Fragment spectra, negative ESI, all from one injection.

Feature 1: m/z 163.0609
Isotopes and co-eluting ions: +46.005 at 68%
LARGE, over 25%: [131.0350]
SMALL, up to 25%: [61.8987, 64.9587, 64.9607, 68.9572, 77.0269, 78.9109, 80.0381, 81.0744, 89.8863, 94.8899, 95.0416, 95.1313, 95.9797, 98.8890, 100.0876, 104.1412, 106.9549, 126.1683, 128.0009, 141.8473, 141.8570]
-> Best ion formula, uncertain: C6H11O5-. Much of the strong signal is not assigned to this ion. Retention time: 6.8 min. Energy setting: 35.

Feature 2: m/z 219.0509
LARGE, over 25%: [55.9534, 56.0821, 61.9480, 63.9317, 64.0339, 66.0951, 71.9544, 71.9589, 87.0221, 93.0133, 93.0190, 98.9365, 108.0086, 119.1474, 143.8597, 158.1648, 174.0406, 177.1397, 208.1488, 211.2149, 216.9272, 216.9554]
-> Best ion formula, uncertain: C8H11O7-. This scan alone may not settle the call. Much of the strong signal is not assigned to this ion. Retention time: 7.9 min. Energy setting: 35.

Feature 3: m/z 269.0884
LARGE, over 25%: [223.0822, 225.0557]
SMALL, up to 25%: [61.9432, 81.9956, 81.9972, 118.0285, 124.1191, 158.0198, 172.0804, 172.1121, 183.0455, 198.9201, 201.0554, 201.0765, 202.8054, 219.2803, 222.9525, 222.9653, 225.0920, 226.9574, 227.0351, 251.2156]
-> Best ion formula, uncertain: C9H17O9-. This scan alone may not settle the call. The spectrum may be mixed. Retention time: 5.7 min. Energy setting: 35.

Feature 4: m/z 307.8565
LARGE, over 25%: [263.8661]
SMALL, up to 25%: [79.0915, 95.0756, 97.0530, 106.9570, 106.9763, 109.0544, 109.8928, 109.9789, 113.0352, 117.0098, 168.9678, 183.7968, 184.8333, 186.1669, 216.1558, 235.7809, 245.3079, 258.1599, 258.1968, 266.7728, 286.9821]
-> C7H4Br2NO3-; most likely C7H5Br2NO3 as [M-H]-. No structure assigned. Likely class: Benzene and substituted derivatives. Retention time: 6.1 min. Energy setting: 35.
Peak formulas, by exact mass: 263.8661 C6H4Br2NO-
Candidates for C7H5Br2NO3 [M-H]-, with the chance of each: 2-amino-4,6-dibromo-3-hydroxybenzoic acid, Nc1c(O)c(Br)cc(Br)c1C(=O)O 20%; 4-amino-3,5-dibromo-2-hydroxybenzoic acid, Nc1c(Br)cc(C(=O)O)c(O)c1Br 4%; none of these 76%

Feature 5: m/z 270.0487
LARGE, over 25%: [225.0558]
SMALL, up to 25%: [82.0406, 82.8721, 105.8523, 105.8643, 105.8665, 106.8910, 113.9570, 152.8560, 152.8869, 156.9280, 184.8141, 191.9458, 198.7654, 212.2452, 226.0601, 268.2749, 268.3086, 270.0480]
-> C15H9O5-; most likely C15H10O5 as [M-H]-. No structure assigned. The selected precursor is its M+1 isotope peak. Retention time: 6.5 min. Energy setting: 35.

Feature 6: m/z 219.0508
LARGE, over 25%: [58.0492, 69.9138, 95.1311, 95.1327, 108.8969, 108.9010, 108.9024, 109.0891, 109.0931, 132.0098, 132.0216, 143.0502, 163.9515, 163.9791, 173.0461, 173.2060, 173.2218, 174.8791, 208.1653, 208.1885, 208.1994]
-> The ion is C8H11O7-. Much of the strong signal is not assigned to this ion. Retention time: 6.9 min. Energy setting: 35.

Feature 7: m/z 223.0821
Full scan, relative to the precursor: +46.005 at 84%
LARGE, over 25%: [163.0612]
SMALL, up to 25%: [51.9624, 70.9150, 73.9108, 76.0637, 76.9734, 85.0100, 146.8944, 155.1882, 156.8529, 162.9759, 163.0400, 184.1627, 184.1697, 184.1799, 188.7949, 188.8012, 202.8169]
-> Best ion formula, uncertain: C8H15O7-. Retention time: 6.5 min. Energy setting: 35.
Peak formulas, by exact mass: 163.0612 C6H11O5-

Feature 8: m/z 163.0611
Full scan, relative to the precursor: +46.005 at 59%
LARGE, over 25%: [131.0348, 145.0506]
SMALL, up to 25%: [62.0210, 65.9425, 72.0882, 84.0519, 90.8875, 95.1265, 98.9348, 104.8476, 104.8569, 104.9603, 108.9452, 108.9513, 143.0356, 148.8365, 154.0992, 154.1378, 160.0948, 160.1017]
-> The ion is C6H11O5-. Retention time: 7.7 min. Energy setting: 35.

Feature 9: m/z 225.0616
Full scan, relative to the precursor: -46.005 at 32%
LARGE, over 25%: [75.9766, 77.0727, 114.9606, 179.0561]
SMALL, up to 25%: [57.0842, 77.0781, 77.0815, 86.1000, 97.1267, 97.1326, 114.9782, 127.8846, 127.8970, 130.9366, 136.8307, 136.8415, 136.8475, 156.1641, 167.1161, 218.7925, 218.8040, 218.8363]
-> The ion is C7H13O8-. Much of the strong signal is not assigned to this ion. Retention time: 6.8 min. Energy setting: 35.

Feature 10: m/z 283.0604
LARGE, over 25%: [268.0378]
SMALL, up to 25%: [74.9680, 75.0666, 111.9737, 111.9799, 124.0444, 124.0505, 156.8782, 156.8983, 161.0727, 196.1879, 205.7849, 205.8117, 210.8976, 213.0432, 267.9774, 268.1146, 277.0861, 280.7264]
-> C16H11O5-; most likely C16H12O5 as [M-H]-. No structure assigned. Retention time: 7.2 min. Energy setting: 35.
Peak formulas, by exact mass: 268.0378 C15H8O5-•
Candidates for C16H12O5 [M-H]-, with the chance of each: Genkwanin, COc1cc(O)c2c(=O)cc(-c3ccc(O)cc3)oc2c1 11%; Acacetin, COc1ccc(-c2cc(=O)c3c(O)cc(O)cc3o2)cc1 4%; none of these 85%

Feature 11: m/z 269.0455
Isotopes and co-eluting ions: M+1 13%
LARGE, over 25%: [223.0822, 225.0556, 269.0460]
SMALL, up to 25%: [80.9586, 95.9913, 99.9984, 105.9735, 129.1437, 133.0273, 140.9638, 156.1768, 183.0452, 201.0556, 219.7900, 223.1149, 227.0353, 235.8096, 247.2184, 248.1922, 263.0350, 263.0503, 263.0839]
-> The ion is C15H9O5-. This scan alone may not settle the call. Retention time: 7.3 min. Energy setting: 35.

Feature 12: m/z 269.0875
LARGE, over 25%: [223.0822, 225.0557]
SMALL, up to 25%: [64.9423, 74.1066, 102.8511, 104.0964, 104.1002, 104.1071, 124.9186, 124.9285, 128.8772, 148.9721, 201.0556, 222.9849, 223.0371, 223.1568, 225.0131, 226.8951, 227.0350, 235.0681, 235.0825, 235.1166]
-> Best ion formula, uncertain: C9H17O9-. This ion alone may not settle the call. The spectrum may be mixed. Retention time: 6.7 min. Energy setting: 35.
Peak formulas, by exact mass: 223.0822 C8H15O7-

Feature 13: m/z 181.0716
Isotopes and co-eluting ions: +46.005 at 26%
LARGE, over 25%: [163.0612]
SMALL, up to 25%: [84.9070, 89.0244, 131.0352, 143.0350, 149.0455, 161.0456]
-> [M-H]- of C6H14O6; probably Mannitol, OCC(O)C(O)C(O)C(O)CO or a near isomer. Likely class: Organooxygen compounds. Retention time: 7.4 min. Energy setting: 35.
Peak formulas, by exact mass: 131.0352 C5H7O4-; 149.0455 C5H9O5-; 163.0612 C6H11O5-
Candidates for C6H14O6 [M-H]-, with the chance of each: Mannitol, OCC(O)C(O)C(O)C(O)CO 87%; none of these 13%

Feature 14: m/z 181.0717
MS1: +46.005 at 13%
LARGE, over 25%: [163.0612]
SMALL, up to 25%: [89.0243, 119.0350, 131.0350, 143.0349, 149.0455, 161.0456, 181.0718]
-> [M-H]- of C6H14O6; probably Mannitol, OCC(O)C(O)C(O)C(O)CO or a near isomer. Likely class: Organooxygen compounds. Retention time: 5.5 min. Energy setting: 35.
Peak formulas, by exact mass: 131.0350 C5H7O4-; 149.0455 C5H9O5-; 163.0612 C6H11O5-; 181.0718 precursor
Candidates for C6H14O6 [M-H]-, with the chance of each: Mannitol, OCC(O)C(O)C(O)C(O)CO 89%; none of these 11%

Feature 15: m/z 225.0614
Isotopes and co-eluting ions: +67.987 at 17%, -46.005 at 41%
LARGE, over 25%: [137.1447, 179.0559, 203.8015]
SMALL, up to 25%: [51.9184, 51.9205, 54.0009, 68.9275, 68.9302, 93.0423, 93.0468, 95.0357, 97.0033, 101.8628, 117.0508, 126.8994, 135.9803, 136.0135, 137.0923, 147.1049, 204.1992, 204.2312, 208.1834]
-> Best ion formula, uncertain: C7H13O8-. Much of the strong signal is not assigned to this ion. Retention time: 7.8 min. Energy setting: 35.

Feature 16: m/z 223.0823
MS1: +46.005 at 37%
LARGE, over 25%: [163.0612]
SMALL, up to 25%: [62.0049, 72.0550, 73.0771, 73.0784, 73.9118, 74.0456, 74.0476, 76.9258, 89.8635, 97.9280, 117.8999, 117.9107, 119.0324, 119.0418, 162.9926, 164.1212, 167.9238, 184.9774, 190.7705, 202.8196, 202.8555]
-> Best ion formula, uncertain: C8H15O7-. Retention time: 5.5 min. Energy setting: 35.
Peak formulas, by exact mass: 163.0612 C6H11O5-

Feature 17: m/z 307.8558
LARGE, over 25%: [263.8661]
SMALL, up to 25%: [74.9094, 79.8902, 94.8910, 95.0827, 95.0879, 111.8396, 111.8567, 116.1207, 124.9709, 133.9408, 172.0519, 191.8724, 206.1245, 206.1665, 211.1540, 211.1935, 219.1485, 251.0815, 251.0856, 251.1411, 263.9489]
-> C7H4Br2NO3-; most likely C7H5Br2NO3 as [M-H]-. No structure assigned. Likely class: Benzene and substituted derivatives. Retention time: 7.1 min. Energy setting: 35.
Peak formulas, by exact mass: 263.8661 C6H4Br2NO-
Candidates for C7H5Br2NO3 [M-H]-, with the chance of each: 2-amino-4,6-dibromo-3-hydroxybenzoic acid, Nc1c(O)c(Br)cc(Br)c1C(=O)O 20%; 4-amino-3,5-dibromo-2-hydroxybenzoic acid, Nc1c(Br)cc(C(=O)O)c(O)c1Br 4%; none of these 76%

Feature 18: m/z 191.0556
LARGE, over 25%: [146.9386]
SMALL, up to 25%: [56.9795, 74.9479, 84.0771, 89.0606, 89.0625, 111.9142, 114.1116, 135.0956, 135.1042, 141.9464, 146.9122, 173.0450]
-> Best ion formula, uncertain: C7H11O6-. Much of the strong signal is not assigned to this ion. Retention time: 7.3 min. Energy setting: 35.

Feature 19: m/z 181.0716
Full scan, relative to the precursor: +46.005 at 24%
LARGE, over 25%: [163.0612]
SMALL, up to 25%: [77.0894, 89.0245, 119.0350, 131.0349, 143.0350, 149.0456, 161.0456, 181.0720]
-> [M-H]- of C6H14O6; probably Mannitol, OCC(O)C(O)C(O)C(O)CO or a near isomer. Likely class: Organooxygen compounds. Retention time: 6.4 min. Energy setting: 35.
Peak formulas, by exact mass: 89.0245 C3H5O3-; 131.0349 C5H7O4-; 149.0456 C5H9O5-; 163.0612 C6H11O5-; 181.0720 precursor
Candidates for C6H14O6 [M-H]-, with the chance of each: Mannitol, OCC(O)C(O)C(O)C(O)CO 89%; none of these 11%

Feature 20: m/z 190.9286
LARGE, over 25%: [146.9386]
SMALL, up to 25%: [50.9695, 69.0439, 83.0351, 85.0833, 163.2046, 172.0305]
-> Reads as inorganic or metal-containing ion. The spectrum may be mixed. Retention time: 7.5 min. Energy setting: 35.

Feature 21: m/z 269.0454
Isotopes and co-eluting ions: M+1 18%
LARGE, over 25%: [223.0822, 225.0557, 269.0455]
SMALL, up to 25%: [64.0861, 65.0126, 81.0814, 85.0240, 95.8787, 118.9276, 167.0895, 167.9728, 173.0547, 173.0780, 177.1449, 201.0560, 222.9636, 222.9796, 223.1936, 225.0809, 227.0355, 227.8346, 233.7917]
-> C15H9O5-; most likely C15H10O5 as [M-H]-. No structure assigned. This scan alone may not settle the call. Retention time: 6.4 min. Energy setting: 35.
Peak formulas, by exact mass: 225.0557 C14H9O3-; 227.0355 C13H7O4-; 269.0455 precursor
Candidates for C15H10O5 [M-H]-, with the chance of each: 3-(2,4-dihydroxyphenyl)-7-hydroxychromen-2-one, O=c1oc2cc(O)ccc2cc1-c1ccc(O)cc1O (in silico) 5%; Pelargonidin, [O-]c1cc2c(O)cc(O)cc2[o+]c1-c1ccc(O)cc1 4%; 6,8-dihydroxy-3-(4-hydroxyphenyl)isochromen-1-one, O=c1oc(-c2ccc(O)cc2)cc2cc(O)cc(O)c12 4%; none of these 87%

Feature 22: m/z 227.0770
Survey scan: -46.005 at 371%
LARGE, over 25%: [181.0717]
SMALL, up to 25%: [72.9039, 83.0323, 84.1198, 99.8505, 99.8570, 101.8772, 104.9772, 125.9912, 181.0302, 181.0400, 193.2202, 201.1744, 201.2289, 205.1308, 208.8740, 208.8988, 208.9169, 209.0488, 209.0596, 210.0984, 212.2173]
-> Best ion formula, uncertain: C7H15O8-. Retention time: 7.0 min. Energy setting: 35.
Peak formulas, by exact mass: 181.0717 C6H13O6-

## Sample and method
Listed for the study as a whole: Petroselinum crispum, blank sample
Instrument: LTQ-FT (Thermo Fisher Scientific)
Run details: organism: Petroselinum crispum; cultivar: Paramount; tissue: shoot
Project: LC-MS analysis of parsley
